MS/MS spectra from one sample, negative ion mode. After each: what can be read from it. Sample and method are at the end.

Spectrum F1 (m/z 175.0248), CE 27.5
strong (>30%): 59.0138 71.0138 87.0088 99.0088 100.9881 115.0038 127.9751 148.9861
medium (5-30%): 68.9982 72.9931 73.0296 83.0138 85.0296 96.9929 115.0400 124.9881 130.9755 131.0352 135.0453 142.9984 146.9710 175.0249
Composition C6H7O6-; not identified further. Estimated probability 0.99.
Annotated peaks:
59.0138 C2H3O2- (loss of C4H4O4)
68.9982 C3HO2- (loss of C3H6O4)
71.0138 C3H3O2- (loss of C3H4O4)
72.9931 C2HO3- (loss of C4H6O3)
73.0296 C3H5O2- (loss of C3H2O4)
83.0138 C4H3O2- (loss of C2H4O4)
85.0296 C4H5O2- (loss of C2H2O4)
87.0088 C3H3O3- (loss of C3H4O3)
96.9929 C4HO3- (loss of C2H6O3)
99.0088 C4H3O3- (loss of C2H4O3)
100.9881 C3HO4- (loss of C3H6O2)
115.0038 C4H3O4- (loss of C2H4O2)
127.9751 C4O5-•
131.0352 C5H7O4- (loss of CO2)
142.9984 C5H3O5- (loss of CH4O)
175.0249 C6H7O6- precursor

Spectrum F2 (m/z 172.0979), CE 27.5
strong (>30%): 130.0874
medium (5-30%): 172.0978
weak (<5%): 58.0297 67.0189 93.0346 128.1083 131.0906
Tentatively N-acetyl-l-leucine, CC(=O)NC(CC(C)C)C(=O)O or a related isomer (C8H15NO3, [M-H]-). Class: Carboxylic acids and derivatives. Estimated probability 0.52.
Chance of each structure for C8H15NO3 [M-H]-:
N-acetyl-l-leucine, CC(=O)NC(CC(C)C)C(=O)O, p=0.52
N-Acetyl-allo-isoleucine, CCC(C)C(NC(C)=O)C(=O)O, p=0.19
other, p=0.29
Annotated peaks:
93.0346 C6H5O- (loss of C2H9NO2)
130.0874 C6H12NO2- (loss of C2H2O)
172.0978 C8H14NO3- precursor

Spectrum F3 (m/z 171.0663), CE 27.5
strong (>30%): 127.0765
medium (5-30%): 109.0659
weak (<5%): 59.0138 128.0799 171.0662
C8H11O4-; most likely C8H12O4 as [M-H]-. No structure assigned. Estimated probability 0.89.
Chance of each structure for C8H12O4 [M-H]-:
1,2-Cyclohexanedicarboxylic acid, O=C(O)C1CCCCC1C(=O)O, p=0.11
other, p=0.89
Annotated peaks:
59.0138 C2H3O2- (loss of C6H8O2)
109.0659 C7H9O- (loss of CH2O3)
127.0765 C7H11O2- (loss of CO2)
171.0662 C8H11O4- precursor

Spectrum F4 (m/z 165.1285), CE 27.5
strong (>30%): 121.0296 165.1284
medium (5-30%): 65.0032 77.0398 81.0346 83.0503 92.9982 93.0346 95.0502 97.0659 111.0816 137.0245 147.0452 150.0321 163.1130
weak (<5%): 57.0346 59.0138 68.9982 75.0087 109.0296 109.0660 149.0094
C11H17O-; most likely C11H18O as [M-H]-. No structure assigned. Some main peaks are unassigned, so the spectrum may be mixed.

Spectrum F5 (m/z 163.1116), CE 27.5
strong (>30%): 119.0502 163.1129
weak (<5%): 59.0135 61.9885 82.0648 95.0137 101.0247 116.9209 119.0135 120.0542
C11H15O-; most likely C11H16O as [M-H]-. No structure assigned. Estimated probability 0.88.
Annotated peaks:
119.0502 C8H7O- (loss of C3H8)
163.1129 C11H15O- precursor

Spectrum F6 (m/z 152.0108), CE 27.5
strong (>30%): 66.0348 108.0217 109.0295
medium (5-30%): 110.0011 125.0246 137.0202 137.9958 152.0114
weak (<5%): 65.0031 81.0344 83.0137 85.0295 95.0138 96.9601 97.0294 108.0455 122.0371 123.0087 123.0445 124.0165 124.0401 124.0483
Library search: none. No formula scored well. Mass differences fit C2H2O to 110.0011, CO2 to 108.0217.

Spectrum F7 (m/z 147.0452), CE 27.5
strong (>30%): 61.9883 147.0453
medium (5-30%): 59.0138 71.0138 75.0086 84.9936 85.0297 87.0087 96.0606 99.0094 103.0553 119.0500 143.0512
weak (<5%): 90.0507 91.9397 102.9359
Composition C9H7O2-; not identified further.

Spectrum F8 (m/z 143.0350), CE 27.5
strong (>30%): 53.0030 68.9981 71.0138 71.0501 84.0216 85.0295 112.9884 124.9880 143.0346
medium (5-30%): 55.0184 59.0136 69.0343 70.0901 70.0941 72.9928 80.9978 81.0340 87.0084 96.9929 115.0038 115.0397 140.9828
Tentative composition C6H7O4-. Estimated probability 0.86.
Annotated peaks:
53.0030 C3HO- (loss of C3H6O3)
55.0184 C3H3O- (loss of C3H4O3)
59.0136 C2H3O2- (loss of C4H4O2)
68.9981 C3HO2- (loss of C3H6O2)
69.0343 C4H5O- (loss of C2H2O3)
71.0138 C3H3O2- (loss of C3H4O2)
71.0501 C4H7O- (loss of C2O3)
72.9928 C2HO3- (loss of C4H6O)
80.9978 C4HO2- (loss of C2H6O2)
81.0340 C5H5O- (loss of CH2O3)
85.0295 C4H5O2- (loss of C2H2O2)
87.0084 C3H3O3- (loss of C3H4O)
96.9929 C4HO3- (loss of C2H6O)
112.9884 C4HO4- (loss of C2H6)
115.0038 C4H3O4- (loss of C2H4)
115.0397 C5H7O3- (loss of CO)
143.0346 C6H7O4- precursor

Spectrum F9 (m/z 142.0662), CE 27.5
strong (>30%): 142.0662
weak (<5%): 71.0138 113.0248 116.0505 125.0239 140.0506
C10H8N-; most likely C10H9N as [M-H]-. No structure assigned.

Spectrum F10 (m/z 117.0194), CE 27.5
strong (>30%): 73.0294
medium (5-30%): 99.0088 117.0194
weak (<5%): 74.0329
Likely Succinic acid, O=C(O)CCC(=O)O (C4H6O4, [M-H]-). Estimated probability 0.73.
Chance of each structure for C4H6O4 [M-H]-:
Succinic acid, O=C(O)CCC(=O)O, p=0.73
other, p=0.27
Annotated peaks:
73.0294 C3H5O2- (loss of CO2)
99.0088 C4H3O3- (loss of H2O)
117.0194 C4H5O4- precursor

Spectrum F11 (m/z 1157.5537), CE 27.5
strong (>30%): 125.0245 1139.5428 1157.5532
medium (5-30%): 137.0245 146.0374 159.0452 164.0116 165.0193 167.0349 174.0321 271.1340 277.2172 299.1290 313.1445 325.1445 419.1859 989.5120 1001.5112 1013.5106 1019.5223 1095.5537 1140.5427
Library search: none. No formula scored well. Mass differences fit H2O to 1139.5428. Low-mass fragments fit 125.0245 C6H5O3-.

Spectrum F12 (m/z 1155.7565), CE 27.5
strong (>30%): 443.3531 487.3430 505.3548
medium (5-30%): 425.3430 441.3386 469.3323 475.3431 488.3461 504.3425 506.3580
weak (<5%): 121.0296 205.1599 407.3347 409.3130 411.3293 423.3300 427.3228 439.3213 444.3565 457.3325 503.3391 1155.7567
Tentative composition C66H107O16-. Estimated probability 0.80.
Annotated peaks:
425.3430 C29H45O2-
441.3386 C29H45O3-
443.3531 C29H47O3-
469.3323 C30H45O4-
475.3431 C29H47O5-
487.3430 C30H47O5-
505.3548 C30H49O6-
1155.7567 C66H107O16- precursor

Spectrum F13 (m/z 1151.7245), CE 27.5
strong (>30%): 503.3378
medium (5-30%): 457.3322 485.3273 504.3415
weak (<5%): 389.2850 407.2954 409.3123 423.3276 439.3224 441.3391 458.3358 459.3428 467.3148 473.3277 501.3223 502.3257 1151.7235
Tentative composition C66H103O16-. Estimated probability 0.81.
Annotated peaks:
407.2954 C28H39O2-
457.3322 C29H45O4-
485.3273 C30H45O5-
503.3378 C30H47O6-
1151.7235 C66H103O16- precursor

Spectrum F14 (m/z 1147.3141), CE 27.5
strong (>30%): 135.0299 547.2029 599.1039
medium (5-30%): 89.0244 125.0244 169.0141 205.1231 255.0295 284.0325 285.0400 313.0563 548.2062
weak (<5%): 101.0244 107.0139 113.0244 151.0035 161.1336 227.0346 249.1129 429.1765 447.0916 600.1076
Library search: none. No formula scored well. Low-mass fragments fit 125.0244 C6H5O3-, 89.0244 C3H5O3-.

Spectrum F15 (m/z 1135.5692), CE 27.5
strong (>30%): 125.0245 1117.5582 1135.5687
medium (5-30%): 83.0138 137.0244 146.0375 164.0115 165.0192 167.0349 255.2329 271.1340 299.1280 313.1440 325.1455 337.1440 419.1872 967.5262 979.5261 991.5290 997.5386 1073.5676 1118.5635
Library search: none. No formula scored well. Mass differences fit H2O to 1117.5582. Low-mass fragments fit 165.0192 C8H5O4-, 125.0245 C6H5O3-, 83.0138 C4H3O2-.

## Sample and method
Species named by the depositors: Rosa multiflora
Acquired on: Q Exactive
Data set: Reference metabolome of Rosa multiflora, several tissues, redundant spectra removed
